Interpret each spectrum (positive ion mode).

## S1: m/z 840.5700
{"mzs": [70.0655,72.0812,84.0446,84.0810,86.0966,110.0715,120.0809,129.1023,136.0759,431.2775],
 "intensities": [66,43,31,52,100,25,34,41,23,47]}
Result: By mass alone: 136.0759 C8H10NO+, 120.0809 C8H10N+, 110.0715 C5H8N3+, 86.0966 C5H12N+, 84.0810 C5H10N+, 84.0446 C4H6NO+, 72.0812 C4H10N+, 70.0655 C4H8N+. Often a marker: 136.0759 (tyrosine immonium), 120.0809 (phenylalanine immonium), 110.0715 (histidine immonium); isomers are possible. No formula scored well. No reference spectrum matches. RT 4.6 min.

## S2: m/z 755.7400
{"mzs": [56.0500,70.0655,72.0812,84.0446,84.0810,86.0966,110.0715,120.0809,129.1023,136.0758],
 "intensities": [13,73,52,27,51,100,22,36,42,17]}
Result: By mass alone: 136.0758 C8H10NO+, 120.0809 C8H10N+, 110.0715 C5H8N3+, 86.0966 C5H12N+, 84.0810 C5H10N+, 84.0446 C4H6NO+, 72.0812 C4H10N+, 70.0655 C4H8N+, 56.0500 C3H6N+. Often a marker: 136.0758 (tyrosine immonium), 120.0809 (phenylalanine immonium), 110.0715 (histidine immonium); isomers are possible. Tentative formulas, best first: C50H95N2O2+ 0.44. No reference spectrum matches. RT 4.6 min.

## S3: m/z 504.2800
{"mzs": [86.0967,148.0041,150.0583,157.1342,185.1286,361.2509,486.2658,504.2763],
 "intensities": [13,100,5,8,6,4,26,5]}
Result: By mass alone: 157.1342 C8H17N2O+, 86.0967 C5H12N+. No formula scored well. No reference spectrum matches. RT 4.6 min.

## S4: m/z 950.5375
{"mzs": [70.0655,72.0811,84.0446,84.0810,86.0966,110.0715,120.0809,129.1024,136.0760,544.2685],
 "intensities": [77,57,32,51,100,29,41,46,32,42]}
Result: By mass alone: 136.0760 C8H10NO+, 120.0809 C8H10N+, 110.0715 C5H8N3+, 86.0966 C5H12N+, 84.0810 C5H10N+, 84.0446 C4H6NO+, 72.0811 C4H10N+, 70.0655 C4H8N+. Often a marker: 136.0760 (tyrosine immonium), 120.0809 (phenylalanine immonium), 110.0715 (histidine immonium); isomers are possible. No formula scored well. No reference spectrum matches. RT 4.6 min.

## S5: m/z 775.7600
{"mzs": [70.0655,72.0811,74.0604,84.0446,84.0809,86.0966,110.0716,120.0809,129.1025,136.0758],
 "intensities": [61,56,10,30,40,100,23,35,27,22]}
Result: By mass alone: 136.0758 C8H10NO+, 120.0809 C8H10N+, 110.0716 C5H8N3+, 86.0966 C5H12N+, 84.0809 C5H10N+, 84.0446 C4H6NO+, 74.0604 C3H8NO+, 72.0811 C4H10N+, 70.0655 C4H8N+. Often a marker: 136.0758 (tyrosine immonium), 120.0809 (phenylalanine immonium), 110.0716 (histidine immonium); isomers are possible. No formula scored well. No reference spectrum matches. RT 4.6 min.

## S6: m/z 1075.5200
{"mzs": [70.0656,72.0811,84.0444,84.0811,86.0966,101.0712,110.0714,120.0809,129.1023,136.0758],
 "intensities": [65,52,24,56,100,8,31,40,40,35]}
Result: By mass alone: 136.0758 C8H10NO+, 120.0809 C8H10N+, 110.0714 C5H8N3+, 101.0712 C4H9N2O+, 86.0966 C5H12N+, 84.0811 C5H10N+, 84.0444 C4H6NO+, 72.0811 C4H10N+, 70.0656 C4H8N+. Often a marker: 136.0758 (tyrosine immonium), 120.0809 (phenylalanine immonium), 110.0714 (histidine immonium); isomers are possible. No formula scored well. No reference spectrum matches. RT 4.7 min.

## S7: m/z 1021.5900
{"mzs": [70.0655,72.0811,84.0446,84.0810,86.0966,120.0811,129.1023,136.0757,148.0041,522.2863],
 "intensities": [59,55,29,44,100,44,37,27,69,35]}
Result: By mass alone: 120.0811 C8H10N+, 86.0966 C5H12N+, 84.0810 C5H10N+, 84.0446 C4H6NO+, 72.0811 C4H10N+, 70.0655 C4H8N+. Often a marker: 120.0811 (phenylalanine immonium), 86.0966 (leucine or isoleucine immonium), 84.0810 (lysine or pipecolate immonium); isomers are possible. No formula scored well. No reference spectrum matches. RT 4.7 min.

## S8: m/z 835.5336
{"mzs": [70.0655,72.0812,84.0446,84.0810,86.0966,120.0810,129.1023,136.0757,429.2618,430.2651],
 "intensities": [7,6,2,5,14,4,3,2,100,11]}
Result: By mass alone: 86.0966 C5H12N+, 72.0812 C4H10N+, 70.0655 C4H8N+. No formula scored well. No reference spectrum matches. RT 4.8 min.

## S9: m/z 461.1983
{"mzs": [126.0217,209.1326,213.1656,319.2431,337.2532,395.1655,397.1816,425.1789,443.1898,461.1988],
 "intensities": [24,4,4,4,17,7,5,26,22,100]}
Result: Neutral losses: H2O to 443.1898, 2 H2O to 425.1789, CH2O2 + H2O to 397.1816. No formula scored well. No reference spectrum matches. RT 4.9 min.

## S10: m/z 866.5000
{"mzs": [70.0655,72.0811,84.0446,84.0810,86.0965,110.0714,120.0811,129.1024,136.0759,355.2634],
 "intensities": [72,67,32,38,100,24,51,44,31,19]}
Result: By mass alone: 136.0759 C8H10NO+, 120.0811 C8H10N+, 110.0714 C5H8N3+, 86.0965 C5H12N+, 84.0810 C5H10N+, 84.0446 C4H6NO+, 72.0811 C4H10N+, 70.0655 C4H8N+. Often a marker: 136.0759 (tyrosine immonium), 120.0811 (phenylalanine immonium), 110.0714 (histidine immonium); isomers are possible. No formula scored well. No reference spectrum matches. RT 5.0 min.

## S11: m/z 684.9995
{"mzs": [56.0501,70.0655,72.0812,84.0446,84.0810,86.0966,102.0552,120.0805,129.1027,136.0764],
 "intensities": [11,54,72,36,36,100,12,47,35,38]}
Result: By mass alone: 136.0764 C8H10NO+, 120.0805 C8H10N+, 102.0552 C4H8NO2+, 86.0966 C5H12N+, 84.0810 C5H10N+, 84.0446 C4H6NO+, 72.0812 C4H10N+, 70.0655 C4H8N+, 56.0501 C3H6N+. Often a marker: 136.0764 (tyrosine immonium), 120.0805 (phenylalanine immonium), 86.0966 (leucine or isoleucine immonium); isomers are possible. No formula scored well. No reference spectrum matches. RT 5.0 min.

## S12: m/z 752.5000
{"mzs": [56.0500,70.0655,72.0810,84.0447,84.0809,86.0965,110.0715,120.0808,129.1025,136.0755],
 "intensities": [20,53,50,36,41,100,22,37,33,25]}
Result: By mass alone: 120.0808 C8H10N+, 110.0715 C5H8N3+, 86.0965 C5H12N+, 84.0809 C5H10N+, 84.0447 C4H6NO+, 72.0810 C4H10N+, 70.0655 C4H8N+, 56.0500 C3H6N+. Often a marker: 120.0808 (phenylalanine immonium), 110.0715 (histidine immonium), 86.0965 (leucine or isoleucine immonium); isomers are possible. No formula scored well. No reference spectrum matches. RT 5.0 min.

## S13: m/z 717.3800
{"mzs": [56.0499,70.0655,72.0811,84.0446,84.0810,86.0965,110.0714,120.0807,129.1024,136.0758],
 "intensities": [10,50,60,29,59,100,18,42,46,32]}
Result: By mass alone: 136.0758 C8H10NO+, 120.0807 C8H10N+, 110.0714 C5H8N3+, 86.0965 C5H12N+, 84.0810 C5H10N+, 84.0446 C4H6NO+, 72.0811 C4H10N+, 70.0655 C4H8N+, 56.0499 C3H6N+. Often a marker: 136.0758 (tyrosine immonium), 120.0807 (phenylalanine immonium), 110.0714 (histidine immonium); isomers are possible. No formula scored well. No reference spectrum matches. RT 5.1 min.

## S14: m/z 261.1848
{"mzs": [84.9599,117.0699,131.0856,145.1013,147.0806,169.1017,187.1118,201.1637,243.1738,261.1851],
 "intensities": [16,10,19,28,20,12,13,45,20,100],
 "assignment": ["","C9H9+","C10H11+","C11H13+","C10H11O+","","C13H15O+","C15H21+","C17H23O+","C17H25O2+ precursor"]}
Result: Tentatively the lipid FA 17:4;O (C17H26O3, [M+H-H2O]+). Estimated probability 0.50. RT 5.2 min.

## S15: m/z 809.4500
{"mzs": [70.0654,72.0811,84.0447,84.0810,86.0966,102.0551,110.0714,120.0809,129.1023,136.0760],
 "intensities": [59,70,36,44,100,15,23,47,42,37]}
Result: By mass alone: 136.0760 C8H10NO+, 120.0809 C8H10N+, 110.0714 C5H8N3+, 102.0551 C4H8NO2+, 86.0966 C5H12N+, 84.0810 C5H10N+, 84.0447 C4H6NO+, 72.0811 C4H10N+, 70.0654 C4H8N+. Often a marker: 136.0760 (tyrosine immonium), 120.0809 (phenylalanine immonium), 110.0714 (histidine immonium); isomers are possible. No formula scored well. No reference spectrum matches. RT 5.2 min.

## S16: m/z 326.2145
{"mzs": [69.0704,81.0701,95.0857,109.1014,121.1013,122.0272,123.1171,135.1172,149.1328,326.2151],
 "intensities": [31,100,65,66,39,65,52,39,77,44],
 "assignment": ["C5H9+","C6H9+","C7H11+","C8H13+","C9H13+","C3H8NO2S+","C9H15+","C10H15+","C11H17+","C18H32NO2S+ precursor"]}
Result: [M+H]+ of C18H31NO2S, probably S-farnesylcysteine, CC(C)=CCCC(C)=CCCC(C)=CCSCC(N)C(=O)O. Estimated probability 0.70. RT 5.2 min.
Possible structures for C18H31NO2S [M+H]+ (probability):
  70% S-farnesylcysteine, CC(C)=CCCC(C)=CCCC(C)=CCSCC(N)C(=O)O
  8% CC(C)=CCCC(C)=CCCC(C)=CCNC(CS)C(=O)O
  22% something else

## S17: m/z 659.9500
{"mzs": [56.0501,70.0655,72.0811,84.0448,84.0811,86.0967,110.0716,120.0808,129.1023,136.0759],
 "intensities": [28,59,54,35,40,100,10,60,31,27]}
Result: By mass alone: 136.0759 C8H10NO+, 120.0808 C8H10N+, 110.0716 C5H8N3+, 86.0967 C5H12N+, 84.0811 C5H10N+, 84.0448 C4H6NO+, 72.0811 C4H10N+, 70.0655 C4H8N+, 56.0501 C3H6N+. Often a marker: 136.0759 (tyrosine immonium), 120.0808 (phenylalanine immonium), 86.0967 (leucine or isoleucine immonium); isomers are possible. No formula scored well. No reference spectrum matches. RT 5.3 min.

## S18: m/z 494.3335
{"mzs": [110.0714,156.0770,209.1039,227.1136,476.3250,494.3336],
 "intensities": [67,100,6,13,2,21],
 "assignment": ["C5H8N3+","C6H10N3O2+","C9H13N4O2+","C9H15N4O3+","","C25H44N5O5+ precursor"]}
Result: Tentatively CCCCCCCCCCCCCC(=O)NCC(=O)NC(C)C(=O)NC(Cc1cnc[nH]1)C(=O)O or a related isomer (C25H43N5O5, [M+H]+). Estimated probability 0.66. RT 5.3 min.
Possible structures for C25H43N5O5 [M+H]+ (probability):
  66% CCCCCCCCCCCCCC(=O)NCC(=O)NC(C)C(=O)NC(Cc1cnc[nH]1)C(=O)O
  34% something else

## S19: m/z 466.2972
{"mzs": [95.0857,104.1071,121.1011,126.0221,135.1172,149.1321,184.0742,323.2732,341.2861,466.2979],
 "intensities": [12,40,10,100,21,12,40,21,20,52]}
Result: By mass alone: 149.1321 C11H17+, 135.1172 C10H15+, 121.1011 C9H13+, 104.1071 C5H14NO+, 95.0857 C7H11+. Often a marker: 104.1071 (choline); isomers are possible. No formula scored well. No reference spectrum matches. RT 5.3 min.

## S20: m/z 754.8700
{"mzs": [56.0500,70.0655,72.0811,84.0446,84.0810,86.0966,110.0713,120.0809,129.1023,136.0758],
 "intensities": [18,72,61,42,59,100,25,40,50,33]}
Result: By mass alone: 136.0758 C8H10NO+, 120.0809 C8H10N+, 110.0713 C5H8N3+, 86.0966 C5H12N+, 84.0810 C5H10N+, 84.0446 C4H6NO+, 72.0811 C4H10N+, 70.0655 C4H8N+, 56.0500 C3H6N+. Often a marker: 136.0758 (tyrosine immonium), 120.0809 (phenylalanine immonium), 110.0713 (histidine immonium); isomers are possible. No formula scored well. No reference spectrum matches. RT 5.4 min.

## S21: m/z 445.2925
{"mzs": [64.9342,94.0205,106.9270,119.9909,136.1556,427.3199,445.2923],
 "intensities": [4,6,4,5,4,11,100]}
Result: Ion formula probably C25H42NaO5+. This ion alone may not settle the call. RT 5.4 min.

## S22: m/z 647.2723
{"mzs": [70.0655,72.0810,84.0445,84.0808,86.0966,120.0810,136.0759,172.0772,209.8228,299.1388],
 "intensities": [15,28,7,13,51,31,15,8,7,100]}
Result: By mass alone: 136.0759 C8H10NO+, 120.0810 C8H10N+, 86.0966 C5H12N+, 84.0808 C5H10N+, 84.0445 C4H6NO+, 72.0810 C4H10N+, 70.0655 C4H8N+. Often a marker: 120.0810 (phenylalanine immonium), 86.0966 (leucine or isoleucine immonium); isomers are possible. No formula scored well. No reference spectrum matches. RT 5.4 min.

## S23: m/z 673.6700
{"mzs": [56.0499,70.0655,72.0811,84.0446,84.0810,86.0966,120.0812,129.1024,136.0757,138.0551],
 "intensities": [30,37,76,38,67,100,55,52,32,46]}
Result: By mass alone: 138.0551 C7H8NO2+, 120.0812 C8H10N+, 86.0966 C5H12N+, 84.0810 C5H10N+, 84.0446 C4H6NO+, 72.0811 C4H10N+, 70.0655 C4H8N+, 56.0499 C3H6N+. Often a marker: 120.0812 (phenylalanine immonium), 86.0966 (leucine or isoleucine immonium), 84.0810 (lysine or pipecolate immonium); isomers are possible. No formula scored well. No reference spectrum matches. RT 5.5 min.

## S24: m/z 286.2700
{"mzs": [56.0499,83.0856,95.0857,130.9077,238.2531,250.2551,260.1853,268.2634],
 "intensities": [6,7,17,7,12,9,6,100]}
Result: By mass alone: 83.0856 C6H11+, 56.0499 C3H6N+. No formula scored well. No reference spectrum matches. RT 5.5 min.

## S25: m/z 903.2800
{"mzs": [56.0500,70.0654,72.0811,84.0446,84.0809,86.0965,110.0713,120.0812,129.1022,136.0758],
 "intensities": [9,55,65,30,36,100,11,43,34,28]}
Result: By mass alone: 136.0758 C8H10NO+, 120.0812 C8H10N+, 110.0713 C5H8N3+, 86.0965 C5H12N+, 84.0809 C5H10N+, 84.0446 C4H6NO+, 72.0811 C4H10N+, 70.0654 C4H8N+, 56.0500 C3H6N+. Often a marker: 136.0758 (tyrosine immonium), 120.0812 (phenylalanine immonium), 86.0965 (leucine or isoleucine immonium); isomers are possible. No formula scored well. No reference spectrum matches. RT 5.5 min.

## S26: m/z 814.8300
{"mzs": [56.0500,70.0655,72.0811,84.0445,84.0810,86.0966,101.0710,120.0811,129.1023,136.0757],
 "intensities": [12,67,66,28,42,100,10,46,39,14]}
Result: By mass alone: 136.0757 C8H10NO+, 120.0811 C8H10N+, 101.0710 C4H9N2O+, 86.0966 C5H12N+, 84.0810 C5H10N+, 84.0445 C4H6NO+, 72.0811 C4H10N+, 70.0655 C4H8N+, 56.0500 C3H6N+. Often a marker: 120.0811 (phenylalanine immonium), 86.0966 (leucine or isoleucine immonium), 84.0810 (lysine or pipecolate immonium); isomers are possible. No formula scored well. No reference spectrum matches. RT 5.6 min.

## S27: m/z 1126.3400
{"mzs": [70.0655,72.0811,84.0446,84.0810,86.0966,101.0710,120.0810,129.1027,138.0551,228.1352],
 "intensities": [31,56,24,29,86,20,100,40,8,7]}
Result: By mass alone: 138.0551 C7H8NO2+, 120.0810 C8H10N+, 101.0710 C4H9N2O+, 86.0966 C5H12N+, 84.0810 C5H10N+, 84.0446 C4H6NO+, 72.0811 C4H10N+, 70.0655 C4H8N+. Often a marker: 120.0810 (phenylalanine immonium), 86.0966 (leucine or isoleucine immonium), 84.0810 (lysine or pipecolate immonium); isomers are possible. No formula scored well. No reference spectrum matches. RT 5.6 min.

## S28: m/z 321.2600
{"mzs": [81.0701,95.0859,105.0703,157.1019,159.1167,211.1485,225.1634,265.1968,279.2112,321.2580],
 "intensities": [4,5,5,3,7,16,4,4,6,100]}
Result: Neutral losses: C4H8 to 265.1968. By mass alone: 157.1019 C12H13+, 105.0703 C8H9+, 95.0859 C7H11+, 81.0701 C6H9+. No formula scored well. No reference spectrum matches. RT 5.7 min.

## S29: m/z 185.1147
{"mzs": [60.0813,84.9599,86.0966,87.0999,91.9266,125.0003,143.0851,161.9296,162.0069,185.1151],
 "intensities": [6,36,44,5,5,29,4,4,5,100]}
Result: Likely inorganic or metal-containing ion. A better scan would help confirm this. Estimated probability 0.78. RT 5.7 min.

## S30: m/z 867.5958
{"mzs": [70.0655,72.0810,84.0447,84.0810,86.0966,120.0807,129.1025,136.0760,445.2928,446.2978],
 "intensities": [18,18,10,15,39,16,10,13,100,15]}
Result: By mass alone: 136.0760 C8H10NO+, 120.0807 C8H10N+, 86.0966 C5H12N+, 84.0810 C5H10N+, 84.0447 C4H6NO+, 72.0810 C4H10N+, 70.0655 C4H8N+. Often a marker: 120.0807 (phenylalanine immonium), 86.0966 (leucine or isoleucine immonium), 70.0655 (proline immonium); isomers are possible. No formula scored well. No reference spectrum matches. RT 5.7 min.

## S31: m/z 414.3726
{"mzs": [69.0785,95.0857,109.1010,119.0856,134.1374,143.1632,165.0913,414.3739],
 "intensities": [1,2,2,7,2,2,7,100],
 "assignment": ["","C7H11+","C8H13+","C9H11+","","","","C28H48NO+ precursor"]}
Result: Ion formula probably C28H48NO+. A better scan would help confirm this. Estimated probability 0.74. RT 5.7 min.

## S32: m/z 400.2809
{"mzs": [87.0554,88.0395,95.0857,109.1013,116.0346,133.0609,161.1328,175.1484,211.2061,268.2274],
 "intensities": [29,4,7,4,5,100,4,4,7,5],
 "assignment": ["C3H7N2O+","","C7H11+","C8H13+","C4H6NO3+","C4H9N2O3+","C12H17+","C13H19+","C14H27O+","C16H30NO2+"]}
Result: Tentatively CCCCCCCCCCCCCC(=O)NCC(=O)NC(CC(N)=O)C(=O)O or a related isomer (C20H37N3O5, [M+H]+). Likely class: Carboxylic acids and derivatives. Estimated probability 0.67. RT 5.8 min.
Possible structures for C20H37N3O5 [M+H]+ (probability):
  67% CCCCCCCCCCCCCC(=O)NCC(=O)NC(CC(N)=O)C(=O)O
  33% something else

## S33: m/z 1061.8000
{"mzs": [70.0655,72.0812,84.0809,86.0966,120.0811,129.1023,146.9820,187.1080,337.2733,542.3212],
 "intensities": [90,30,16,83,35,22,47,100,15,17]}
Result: By mass alone: 120.0811 C8H10N+, 86.0966 C5H12N+, 84.0809 C5H10N+, 72.0812 C4H10N+, 70.0655 C4H8N+. Often a marker: 120.0811 (phenylalanine immonium), 84.0809 (lysine or pipecolate immonium), 70.0655 (proline immonium); isomers are possible. No formula scored well. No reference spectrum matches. RT 5.9 min.

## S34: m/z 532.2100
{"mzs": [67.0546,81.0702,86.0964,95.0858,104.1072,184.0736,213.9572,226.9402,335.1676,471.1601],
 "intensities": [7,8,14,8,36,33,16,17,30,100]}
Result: By mass alone: 104.1072 C5H14NO+, 95.0858 C7H11+, 86.0964 C5H12N+, 81.0702 C6H9+, 67.0546 C5H7+. Often a marker: 104.1072 (choline); isomers are possible. No formula scored well. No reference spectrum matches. RT 5.9 min.

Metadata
Species: Mus musculus
Instrument: Q Exactive
Material: jejunum
Method: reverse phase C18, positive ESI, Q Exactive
Extract: methanol-water (1:1)
Project: ABX 3D Mouse Plates 1-16
Tags: 3DMouse
